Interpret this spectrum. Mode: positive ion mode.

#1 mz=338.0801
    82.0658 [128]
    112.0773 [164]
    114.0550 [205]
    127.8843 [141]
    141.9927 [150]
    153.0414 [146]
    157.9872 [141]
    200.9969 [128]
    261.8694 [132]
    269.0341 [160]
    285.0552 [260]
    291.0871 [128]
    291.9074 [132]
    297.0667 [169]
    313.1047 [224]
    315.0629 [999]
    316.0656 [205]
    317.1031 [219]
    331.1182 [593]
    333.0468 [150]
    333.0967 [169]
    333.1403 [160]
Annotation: Low-mass fragments fit 114.0550 C5H8NO2+, 82.0658 C5H8N+. No formula scored well. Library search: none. RT = 12.8 min

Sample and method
Species named by the depositors: Escherichia coli
Acquired on: maXis 4G
Preparation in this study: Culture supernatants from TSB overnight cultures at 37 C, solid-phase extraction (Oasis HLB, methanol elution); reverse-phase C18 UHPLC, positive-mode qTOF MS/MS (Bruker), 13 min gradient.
Material: culture supernatant
Extract: solid-phase extraction, methanol eluate
Medium: tryptic soy broth
Dataset: AMG Bloom Attack
Tags: bacteria, cultures, bloom
